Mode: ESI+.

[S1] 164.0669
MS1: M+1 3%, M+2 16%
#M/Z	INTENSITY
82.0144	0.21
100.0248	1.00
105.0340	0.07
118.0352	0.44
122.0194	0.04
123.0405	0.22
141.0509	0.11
Probably not a sample metabolite as such: magnesium adduct ion, MgC6H10N3O+. Estimated probability 0.56. Retention time: 12.0 min. Collision energy 20.

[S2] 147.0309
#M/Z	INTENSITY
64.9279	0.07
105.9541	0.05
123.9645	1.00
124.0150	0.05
Likely inorganic or metal-containing ion. Estimated probability 0.80. The spectrum may be mixed. Retention time: 12.0 min. Collision energy 20.

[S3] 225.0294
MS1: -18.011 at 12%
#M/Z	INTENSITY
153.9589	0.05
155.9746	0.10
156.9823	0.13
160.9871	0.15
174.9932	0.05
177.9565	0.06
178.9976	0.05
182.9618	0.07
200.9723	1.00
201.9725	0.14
Likely inorganic or metal-containing ion. Estimated probability 0.80. Retention time: 12.0 min. Collision energy 20.

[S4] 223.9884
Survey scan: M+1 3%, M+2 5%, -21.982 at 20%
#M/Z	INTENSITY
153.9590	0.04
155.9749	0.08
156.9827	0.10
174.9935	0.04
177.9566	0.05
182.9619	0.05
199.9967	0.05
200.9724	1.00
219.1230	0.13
Likely inorganic or metal-containing ion. Estimated probability 0.80. Retention time: 12.1 min. Collision energy 20.

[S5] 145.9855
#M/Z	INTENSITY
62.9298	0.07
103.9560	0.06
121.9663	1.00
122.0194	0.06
Likely inorganic or metal-containing ion. Estimated probability 0.80. Retention time: 12.0 min. Collision energy 20.

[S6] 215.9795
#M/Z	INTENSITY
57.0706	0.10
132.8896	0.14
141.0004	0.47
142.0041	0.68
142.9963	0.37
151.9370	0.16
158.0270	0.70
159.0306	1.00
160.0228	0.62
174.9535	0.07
No formula scored well. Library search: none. The spectrum may be mixed. Retention time: 12.1 min. Collision energy 20.

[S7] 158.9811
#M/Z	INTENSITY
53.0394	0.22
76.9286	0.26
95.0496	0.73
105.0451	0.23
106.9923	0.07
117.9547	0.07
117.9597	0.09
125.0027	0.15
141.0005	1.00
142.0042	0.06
No formula scored well. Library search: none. Retention time: 12.0 min. Collision energy 20.

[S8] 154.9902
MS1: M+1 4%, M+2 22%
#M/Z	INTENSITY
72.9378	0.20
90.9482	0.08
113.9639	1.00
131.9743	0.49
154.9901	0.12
Likely inorganic or metal-containing ion. Estimated probability 0.80. Retention time: 12.1 min. Collision energy 20.

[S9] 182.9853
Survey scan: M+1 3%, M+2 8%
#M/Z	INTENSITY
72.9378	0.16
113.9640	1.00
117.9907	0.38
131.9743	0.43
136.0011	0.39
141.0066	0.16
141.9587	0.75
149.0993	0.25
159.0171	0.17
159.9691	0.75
Likely inorganic or metal-containing ion. A better scan would help confirm this. Estimated probability 0.78. Retention time: 12.2 min. Collision energy 20.

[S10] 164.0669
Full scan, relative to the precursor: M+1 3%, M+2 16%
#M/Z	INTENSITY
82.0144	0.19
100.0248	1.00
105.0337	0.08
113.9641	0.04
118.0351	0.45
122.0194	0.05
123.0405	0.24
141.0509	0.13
Probably not a sample metabolite as such: magnesium adduct ion, MgC6H10N3O+. Estimated probability 0.56. Retention time: 12.2 min. Collision energy 20.

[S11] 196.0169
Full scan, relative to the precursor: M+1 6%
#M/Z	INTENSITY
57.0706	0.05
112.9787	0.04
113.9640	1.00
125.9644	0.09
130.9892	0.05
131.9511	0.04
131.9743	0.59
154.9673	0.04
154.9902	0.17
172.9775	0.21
Likely inorganic or metal-containing ion. Estimated probability 0.80. Retention time: 12.1 min. Collision energy 20.

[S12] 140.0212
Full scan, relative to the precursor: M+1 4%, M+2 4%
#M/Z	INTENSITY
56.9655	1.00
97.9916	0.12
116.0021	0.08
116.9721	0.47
Likely inorganic or metal-containing ion. Estimated probability 0.80. Retention time: 12.1 min. Collision energy 20.

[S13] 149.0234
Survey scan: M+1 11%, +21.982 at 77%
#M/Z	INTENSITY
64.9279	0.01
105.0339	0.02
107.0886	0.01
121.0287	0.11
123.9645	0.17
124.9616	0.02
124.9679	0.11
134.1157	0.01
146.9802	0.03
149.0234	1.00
Mass differences fit CO to 121.0287, CO2 to 105.0339. Tentative composition C8H5O3+. Retention time: 12.1 min. Collision energy 20.

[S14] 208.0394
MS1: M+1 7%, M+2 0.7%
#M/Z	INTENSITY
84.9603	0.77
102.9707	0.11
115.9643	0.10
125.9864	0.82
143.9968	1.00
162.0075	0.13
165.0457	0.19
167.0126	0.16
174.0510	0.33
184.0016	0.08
Probably not a sample metabolite as such: calcium adduct ion, CaC7H10N3O2+. A better scan would help confirm this. Estimated probability 0.79. Retention time: 12.1 min. Collision energy 20.

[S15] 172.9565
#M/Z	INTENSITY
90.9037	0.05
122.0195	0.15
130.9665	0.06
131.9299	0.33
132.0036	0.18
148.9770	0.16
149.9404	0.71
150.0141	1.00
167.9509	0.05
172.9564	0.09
Likely inorganic or metal-containing ion. A better scan would help confirm this. Estimated probability 0.78. The spectrum may be mixed. Retention time: 12.0 min. Collision energy 20.

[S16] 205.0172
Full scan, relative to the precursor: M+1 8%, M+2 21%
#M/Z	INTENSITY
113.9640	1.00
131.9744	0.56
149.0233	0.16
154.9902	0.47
Likely inorganic or metal-containing ion. Estimated probability 0.80. Retention time: 12.0 min. Collision energy 20.

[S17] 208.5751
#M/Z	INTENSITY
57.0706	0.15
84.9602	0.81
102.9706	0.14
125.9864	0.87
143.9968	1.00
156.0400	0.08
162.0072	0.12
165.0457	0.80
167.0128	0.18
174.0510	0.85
Likely inorganic or metal-containing ion. A better scan would help confirm this. Estimated probability 0.78. The spectrum may be mixed. Retention time: 12.1 min. Collision energy 20.

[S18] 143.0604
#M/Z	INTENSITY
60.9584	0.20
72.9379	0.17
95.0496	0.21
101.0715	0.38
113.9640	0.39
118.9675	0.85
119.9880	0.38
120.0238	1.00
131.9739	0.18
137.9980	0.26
No formula scored well. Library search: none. The spectrum may be mixed. Retention time: 12.0 min. Collision energy 20.

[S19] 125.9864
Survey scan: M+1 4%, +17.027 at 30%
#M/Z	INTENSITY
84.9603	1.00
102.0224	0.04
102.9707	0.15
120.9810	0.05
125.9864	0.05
Probably not a sample metabolite as such: calcium adduct ion, CaC3H4NO2+. Estimated probability 0.65. Retention time: 12.0 min. Collision energy 20.

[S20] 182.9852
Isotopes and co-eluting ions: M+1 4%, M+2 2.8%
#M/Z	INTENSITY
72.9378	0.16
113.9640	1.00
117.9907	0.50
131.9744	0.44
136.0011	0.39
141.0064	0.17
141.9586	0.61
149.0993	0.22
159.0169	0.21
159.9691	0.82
Likely inorganic or metal-containing ion. A better scan would help confirm this. Estimated probability 0.78. Retention time: 12.0 min. Collision energy 20.

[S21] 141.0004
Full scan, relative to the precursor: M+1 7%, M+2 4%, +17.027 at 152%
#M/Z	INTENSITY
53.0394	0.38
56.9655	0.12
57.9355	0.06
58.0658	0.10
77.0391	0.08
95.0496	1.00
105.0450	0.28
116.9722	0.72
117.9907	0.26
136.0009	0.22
Composition C6H5O2S+; not identified further. Much of the strong signal is not assigned to this ion. Retention time: 12.1 min. Collision energy 20.

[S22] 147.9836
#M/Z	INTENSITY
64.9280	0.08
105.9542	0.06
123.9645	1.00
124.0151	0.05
Likely inorganic or metal-containing ion. Estimated probability 0.80. Retention time: 12.2 min. Collision energy 20.

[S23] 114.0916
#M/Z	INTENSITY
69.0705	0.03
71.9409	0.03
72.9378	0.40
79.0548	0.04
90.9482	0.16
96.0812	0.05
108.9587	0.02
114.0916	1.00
Ion C6H12NO+, likely [M+H]+ of C6H11NO; structure open. The spectrum may be mixed. Retention time: 12.1 min. Collision energy 20.

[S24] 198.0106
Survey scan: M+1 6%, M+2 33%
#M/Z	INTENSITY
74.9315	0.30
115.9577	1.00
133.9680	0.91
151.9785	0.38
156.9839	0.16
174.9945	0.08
Likely inorganic or metal-containing ion. Estimated probability 0.80. Retention time: 12.1 min. Collision energy 20.

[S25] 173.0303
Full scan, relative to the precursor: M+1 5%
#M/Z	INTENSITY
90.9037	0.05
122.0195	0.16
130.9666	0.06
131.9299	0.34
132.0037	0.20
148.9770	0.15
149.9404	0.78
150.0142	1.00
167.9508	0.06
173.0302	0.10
Likely inorganic or metal-containing ion. A better scan would help confirm this. Estimated probability 0.78. Retention time: 12.0 min. Collision energy 20.

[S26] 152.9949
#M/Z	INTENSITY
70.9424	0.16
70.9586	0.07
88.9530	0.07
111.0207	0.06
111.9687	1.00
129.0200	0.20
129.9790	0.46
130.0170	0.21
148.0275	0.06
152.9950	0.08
Likely inorganic or metal-containing ion. A better scan would help confirm this. Estimated probability 0.78. Retention time: 12.1 min. Collision energy 20.

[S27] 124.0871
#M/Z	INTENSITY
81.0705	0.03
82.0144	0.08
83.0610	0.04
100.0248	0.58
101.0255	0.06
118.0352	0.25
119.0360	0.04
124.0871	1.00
Composition C6H10N3+; not identified further. The spectrum may be mixed. Retention time: 12.0 min. Collision energy 20.

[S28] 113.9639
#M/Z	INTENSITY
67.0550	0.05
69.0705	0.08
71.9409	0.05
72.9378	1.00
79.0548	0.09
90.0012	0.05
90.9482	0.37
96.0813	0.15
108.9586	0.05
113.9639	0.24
No formula scored well. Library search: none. The spectrum may be mixed. Retention time: 12.0 min. Collision energy 20.

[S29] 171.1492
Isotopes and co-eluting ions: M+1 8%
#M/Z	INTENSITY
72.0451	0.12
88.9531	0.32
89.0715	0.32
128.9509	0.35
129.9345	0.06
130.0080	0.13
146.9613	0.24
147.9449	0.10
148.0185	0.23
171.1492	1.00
Ion C9H19N2O+, likely [M+H]+ of C9H18N2O; structure open. Retention time: 12.1 min. Collision energy 20.

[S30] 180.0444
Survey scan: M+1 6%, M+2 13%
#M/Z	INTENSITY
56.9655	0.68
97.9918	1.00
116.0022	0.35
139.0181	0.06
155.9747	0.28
Probably not a sample metabolite as such: calcium adduct ion, CaC6H10N3O+. A better scan would help confirm this. Estimated probability 0.92. Retention time: 12.1 min. Collision energy 20.

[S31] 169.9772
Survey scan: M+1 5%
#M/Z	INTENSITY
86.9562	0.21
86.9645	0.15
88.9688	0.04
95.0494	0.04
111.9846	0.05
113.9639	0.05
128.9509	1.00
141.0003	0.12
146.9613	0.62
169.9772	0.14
Likely inorganic or metal-containing ion. Estimated probability 0.80. Retention time: 12.1 min. Collision energy 20.

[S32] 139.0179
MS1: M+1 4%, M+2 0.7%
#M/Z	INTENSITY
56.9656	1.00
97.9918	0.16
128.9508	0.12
Likely inorganic or metal-containing ion. Estimated probability 0.80. Retention time: 12.0 min. Collision energy 20.

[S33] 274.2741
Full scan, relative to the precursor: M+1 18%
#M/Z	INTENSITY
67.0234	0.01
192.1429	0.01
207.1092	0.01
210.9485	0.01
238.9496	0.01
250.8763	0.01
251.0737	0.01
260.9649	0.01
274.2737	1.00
Tentative composition C16H36NO2+. Retention time: 12.1 min. Collision energy 20.

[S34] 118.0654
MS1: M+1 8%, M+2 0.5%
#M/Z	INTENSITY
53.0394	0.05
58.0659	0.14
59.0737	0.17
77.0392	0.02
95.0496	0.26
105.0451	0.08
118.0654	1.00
Composition C8H8N+; not identified further. Retention time: 12.2 min. Collision energy 20.

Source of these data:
Instrument: Thermo Q Exactive HF hybrid Orbitrap
Sample: run type: pooled QC; material: Phytoplankton
Project: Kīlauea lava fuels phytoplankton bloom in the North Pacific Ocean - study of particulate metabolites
